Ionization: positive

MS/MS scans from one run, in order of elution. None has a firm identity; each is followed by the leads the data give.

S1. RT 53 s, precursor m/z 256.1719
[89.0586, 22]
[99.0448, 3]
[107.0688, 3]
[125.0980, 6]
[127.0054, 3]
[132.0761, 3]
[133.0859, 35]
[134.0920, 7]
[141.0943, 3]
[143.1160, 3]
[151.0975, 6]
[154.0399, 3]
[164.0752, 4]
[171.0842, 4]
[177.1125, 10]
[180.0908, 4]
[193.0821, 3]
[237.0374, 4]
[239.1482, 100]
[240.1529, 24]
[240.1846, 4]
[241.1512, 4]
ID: Unassigned.

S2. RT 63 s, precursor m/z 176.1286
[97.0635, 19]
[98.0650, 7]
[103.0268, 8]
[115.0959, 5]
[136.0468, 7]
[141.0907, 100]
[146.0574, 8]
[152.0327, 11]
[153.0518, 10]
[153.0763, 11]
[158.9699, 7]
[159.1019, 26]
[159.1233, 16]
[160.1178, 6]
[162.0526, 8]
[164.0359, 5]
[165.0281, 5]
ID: Neutral losses: NH3 to 159.1019, H2O + NH3 to 141.0907. C8H18NO3+; most likely C8H14O3 as [M+NH4]+. No structure assigned. This scan alone may not settle the call.

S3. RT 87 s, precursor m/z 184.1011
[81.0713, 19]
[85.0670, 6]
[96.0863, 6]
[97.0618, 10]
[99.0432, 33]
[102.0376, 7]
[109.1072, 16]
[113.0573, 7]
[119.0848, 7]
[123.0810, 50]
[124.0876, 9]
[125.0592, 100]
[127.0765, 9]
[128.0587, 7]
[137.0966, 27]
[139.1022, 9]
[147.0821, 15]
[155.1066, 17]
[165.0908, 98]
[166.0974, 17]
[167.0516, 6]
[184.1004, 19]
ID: No confident match or formula.

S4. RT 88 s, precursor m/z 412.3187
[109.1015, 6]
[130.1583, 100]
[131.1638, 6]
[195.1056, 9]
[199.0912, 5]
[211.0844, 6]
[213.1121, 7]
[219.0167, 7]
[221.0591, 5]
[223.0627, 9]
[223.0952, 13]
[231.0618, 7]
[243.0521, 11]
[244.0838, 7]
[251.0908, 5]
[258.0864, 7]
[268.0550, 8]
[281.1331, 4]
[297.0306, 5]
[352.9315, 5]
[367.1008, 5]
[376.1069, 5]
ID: Low-mass fragments fit 130.1583 C8H20N+, 109.1015 C8H13+.

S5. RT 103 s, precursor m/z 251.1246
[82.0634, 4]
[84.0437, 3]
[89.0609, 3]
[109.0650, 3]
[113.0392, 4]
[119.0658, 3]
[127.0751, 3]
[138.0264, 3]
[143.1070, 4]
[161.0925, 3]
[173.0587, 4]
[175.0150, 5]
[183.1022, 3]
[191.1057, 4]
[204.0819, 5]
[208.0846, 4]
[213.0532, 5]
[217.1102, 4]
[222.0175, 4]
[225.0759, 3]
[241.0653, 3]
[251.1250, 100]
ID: Best ion formula, uncertain: C12H20NaO4+. This scan alone may not settle the call.

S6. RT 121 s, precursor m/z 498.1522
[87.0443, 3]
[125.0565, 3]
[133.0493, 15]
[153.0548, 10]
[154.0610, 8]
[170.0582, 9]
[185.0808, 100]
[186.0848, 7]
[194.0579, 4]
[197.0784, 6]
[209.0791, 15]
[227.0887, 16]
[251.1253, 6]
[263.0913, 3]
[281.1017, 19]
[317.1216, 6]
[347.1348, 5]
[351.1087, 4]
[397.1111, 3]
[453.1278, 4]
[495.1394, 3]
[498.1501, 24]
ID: Low-mass fragments fit 154.0610 C6H8N3O2+, 153.0548 C8H9O3+.

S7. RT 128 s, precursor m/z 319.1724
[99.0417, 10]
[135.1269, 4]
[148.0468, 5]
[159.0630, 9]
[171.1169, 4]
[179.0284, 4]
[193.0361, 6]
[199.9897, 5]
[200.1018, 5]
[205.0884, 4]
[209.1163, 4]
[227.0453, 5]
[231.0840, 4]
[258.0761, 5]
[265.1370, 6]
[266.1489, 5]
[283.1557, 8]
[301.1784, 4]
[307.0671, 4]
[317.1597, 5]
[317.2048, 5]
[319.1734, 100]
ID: Best ion formula, uncertain: C13H28NaO7+. This ion alone may not settle the call.

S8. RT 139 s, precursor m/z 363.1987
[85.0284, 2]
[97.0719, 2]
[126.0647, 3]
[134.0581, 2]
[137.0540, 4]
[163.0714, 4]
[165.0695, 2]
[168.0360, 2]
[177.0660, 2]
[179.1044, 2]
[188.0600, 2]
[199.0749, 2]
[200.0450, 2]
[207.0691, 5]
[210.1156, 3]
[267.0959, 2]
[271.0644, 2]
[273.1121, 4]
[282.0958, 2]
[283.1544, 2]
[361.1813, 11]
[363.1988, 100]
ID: Best ion formula, uncertain: C15H32NaO8+. This ion alone may not settle the call.

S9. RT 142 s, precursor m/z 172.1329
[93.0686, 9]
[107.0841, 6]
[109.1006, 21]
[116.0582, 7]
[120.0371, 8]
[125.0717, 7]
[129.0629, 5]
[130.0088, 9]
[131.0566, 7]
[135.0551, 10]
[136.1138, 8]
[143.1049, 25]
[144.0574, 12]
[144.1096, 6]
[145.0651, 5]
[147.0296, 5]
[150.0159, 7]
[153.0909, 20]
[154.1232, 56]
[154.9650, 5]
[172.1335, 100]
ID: Neutral losses: H2O to 154.1232. Fragment formulas: 154.1232 C9H16NO+, 109.1006 C8H13+. Composition C9H18NO2+; not identified further. May be an in-source fragment.

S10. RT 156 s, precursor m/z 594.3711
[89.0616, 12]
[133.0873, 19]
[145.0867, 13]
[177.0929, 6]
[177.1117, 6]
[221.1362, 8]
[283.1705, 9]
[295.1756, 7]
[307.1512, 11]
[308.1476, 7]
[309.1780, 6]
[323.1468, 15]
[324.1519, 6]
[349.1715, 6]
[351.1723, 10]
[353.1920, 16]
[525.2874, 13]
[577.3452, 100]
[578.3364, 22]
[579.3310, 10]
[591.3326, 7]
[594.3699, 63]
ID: Neutral losses: NH3 to 577.3452. Composition C25H56NO14+; not identified further. This scan alone may not settle the call.

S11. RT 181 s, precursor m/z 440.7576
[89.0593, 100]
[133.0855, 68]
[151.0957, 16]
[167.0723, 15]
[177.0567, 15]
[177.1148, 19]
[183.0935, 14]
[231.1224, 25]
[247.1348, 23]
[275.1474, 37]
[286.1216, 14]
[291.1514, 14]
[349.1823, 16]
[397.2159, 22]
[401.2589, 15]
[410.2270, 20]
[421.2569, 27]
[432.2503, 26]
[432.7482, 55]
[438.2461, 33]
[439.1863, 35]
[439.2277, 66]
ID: Low-mass fragments fit 89.0593 C4H9O2+.

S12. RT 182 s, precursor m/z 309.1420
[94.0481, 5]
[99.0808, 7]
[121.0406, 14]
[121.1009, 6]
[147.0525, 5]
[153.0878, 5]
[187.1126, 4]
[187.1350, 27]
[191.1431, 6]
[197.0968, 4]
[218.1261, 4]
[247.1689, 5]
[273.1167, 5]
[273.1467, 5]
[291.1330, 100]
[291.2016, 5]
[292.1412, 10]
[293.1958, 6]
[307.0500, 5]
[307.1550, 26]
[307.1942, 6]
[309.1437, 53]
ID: Low-mass fragments fit 121.1009 C9H13+, 99.0808 C6H11O+.

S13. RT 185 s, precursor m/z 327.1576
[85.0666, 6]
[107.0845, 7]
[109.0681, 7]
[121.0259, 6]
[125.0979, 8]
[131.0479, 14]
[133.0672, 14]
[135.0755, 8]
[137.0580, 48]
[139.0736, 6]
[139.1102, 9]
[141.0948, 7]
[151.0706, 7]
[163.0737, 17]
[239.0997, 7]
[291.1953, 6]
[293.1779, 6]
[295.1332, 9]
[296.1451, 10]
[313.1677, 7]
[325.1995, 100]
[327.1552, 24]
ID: Composition C20H23O4+; not identified further. This scan alone may not settle the call. Some main peaks are unassigned, so the spectrum may be mixed.

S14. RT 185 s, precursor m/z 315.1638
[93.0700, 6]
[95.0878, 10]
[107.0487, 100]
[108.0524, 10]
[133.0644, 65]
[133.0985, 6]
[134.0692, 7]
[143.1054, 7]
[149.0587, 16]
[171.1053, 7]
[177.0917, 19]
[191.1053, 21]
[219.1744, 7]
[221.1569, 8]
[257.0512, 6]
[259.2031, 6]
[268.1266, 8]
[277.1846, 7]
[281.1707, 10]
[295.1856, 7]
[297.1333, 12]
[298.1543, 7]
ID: Low-mass fragments fit 93.0700 C7H9+.

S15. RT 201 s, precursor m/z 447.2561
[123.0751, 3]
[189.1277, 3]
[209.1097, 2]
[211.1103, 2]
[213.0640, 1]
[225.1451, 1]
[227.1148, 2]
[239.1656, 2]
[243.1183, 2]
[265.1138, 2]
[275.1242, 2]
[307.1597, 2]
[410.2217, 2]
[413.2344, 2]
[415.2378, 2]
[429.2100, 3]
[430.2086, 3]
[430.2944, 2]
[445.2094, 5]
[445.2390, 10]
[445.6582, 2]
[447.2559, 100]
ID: Not annotated.

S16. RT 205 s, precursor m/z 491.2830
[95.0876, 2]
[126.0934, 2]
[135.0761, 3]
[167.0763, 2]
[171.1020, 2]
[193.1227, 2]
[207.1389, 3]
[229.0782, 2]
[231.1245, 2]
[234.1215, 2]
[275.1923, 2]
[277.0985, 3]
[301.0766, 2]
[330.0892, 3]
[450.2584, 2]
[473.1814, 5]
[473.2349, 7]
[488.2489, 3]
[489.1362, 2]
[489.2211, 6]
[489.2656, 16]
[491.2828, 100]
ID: Low-mass fragments fit 171.1020 C9H15O3+.

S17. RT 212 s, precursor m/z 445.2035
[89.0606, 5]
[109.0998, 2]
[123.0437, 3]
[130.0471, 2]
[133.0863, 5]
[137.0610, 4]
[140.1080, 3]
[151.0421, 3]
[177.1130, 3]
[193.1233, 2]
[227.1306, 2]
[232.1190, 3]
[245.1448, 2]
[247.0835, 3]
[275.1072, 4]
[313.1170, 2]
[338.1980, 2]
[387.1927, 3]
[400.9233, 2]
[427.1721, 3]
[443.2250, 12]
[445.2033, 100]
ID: Low-mass fragments fit 133.0863 C6H13O3+.

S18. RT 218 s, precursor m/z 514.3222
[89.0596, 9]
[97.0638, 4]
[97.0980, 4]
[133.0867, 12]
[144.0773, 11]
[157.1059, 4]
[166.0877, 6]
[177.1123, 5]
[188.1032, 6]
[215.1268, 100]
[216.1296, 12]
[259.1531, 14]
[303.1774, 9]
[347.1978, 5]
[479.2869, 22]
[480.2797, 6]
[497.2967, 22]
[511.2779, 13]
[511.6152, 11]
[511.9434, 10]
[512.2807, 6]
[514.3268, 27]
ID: Neutral losses: NH3 to 497.2967. C23H48NO11+; most likely C23H44O11 as [M+NH4]+. No structure assigned. This scan alone may not settle the call.
Candidates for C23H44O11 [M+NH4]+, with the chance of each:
O=C(O)CCCCCCCC(=O)OCCOCCOCCOCCOCCOCCOCCO (in silico): 0.16
not listed: 0.84

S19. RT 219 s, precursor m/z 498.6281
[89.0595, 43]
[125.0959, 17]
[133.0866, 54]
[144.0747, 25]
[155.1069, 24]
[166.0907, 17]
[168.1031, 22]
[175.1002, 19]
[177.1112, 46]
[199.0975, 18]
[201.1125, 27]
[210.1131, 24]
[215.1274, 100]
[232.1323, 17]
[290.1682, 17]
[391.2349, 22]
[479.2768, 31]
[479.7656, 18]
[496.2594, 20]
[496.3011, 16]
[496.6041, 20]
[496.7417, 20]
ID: Low-mass fragments fit 155.1069 C9H15O2+, 125.0959 C8H13O+, 89.0595 C4H9O2+.

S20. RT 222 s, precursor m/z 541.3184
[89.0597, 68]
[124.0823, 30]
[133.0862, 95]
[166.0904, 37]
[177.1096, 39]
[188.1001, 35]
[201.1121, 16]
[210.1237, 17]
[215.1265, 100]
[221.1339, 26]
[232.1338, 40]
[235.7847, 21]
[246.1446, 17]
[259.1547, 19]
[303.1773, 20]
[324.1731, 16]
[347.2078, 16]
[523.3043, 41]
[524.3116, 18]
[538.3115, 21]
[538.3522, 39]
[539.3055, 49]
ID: Low-mass fragments fit 133.0862 C6H13O3+, 89.0597 C4H9O2+.

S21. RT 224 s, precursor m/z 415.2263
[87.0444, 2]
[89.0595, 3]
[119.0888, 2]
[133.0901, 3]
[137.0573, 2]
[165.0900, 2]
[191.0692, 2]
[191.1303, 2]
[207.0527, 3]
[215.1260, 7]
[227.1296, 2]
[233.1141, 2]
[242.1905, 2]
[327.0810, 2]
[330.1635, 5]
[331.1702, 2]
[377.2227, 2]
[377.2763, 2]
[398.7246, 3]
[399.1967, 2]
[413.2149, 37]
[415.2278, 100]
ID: Low-mass fragments fit 89.0595 C4H9O2+, 87.0444 C4H7O2+.

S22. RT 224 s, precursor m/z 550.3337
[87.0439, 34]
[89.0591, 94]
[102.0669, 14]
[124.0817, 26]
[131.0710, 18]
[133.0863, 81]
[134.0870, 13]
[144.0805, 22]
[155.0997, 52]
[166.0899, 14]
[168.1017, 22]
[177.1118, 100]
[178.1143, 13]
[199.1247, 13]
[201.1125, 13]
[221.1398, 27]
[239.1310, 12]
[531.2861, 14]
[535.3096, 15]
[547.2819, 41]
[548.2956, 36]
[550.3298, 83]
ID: Low-mass fragments fit 133.0863 C6H13O3+, 89.0591 C4H9O2+, 87.0439 C4H7O2+.
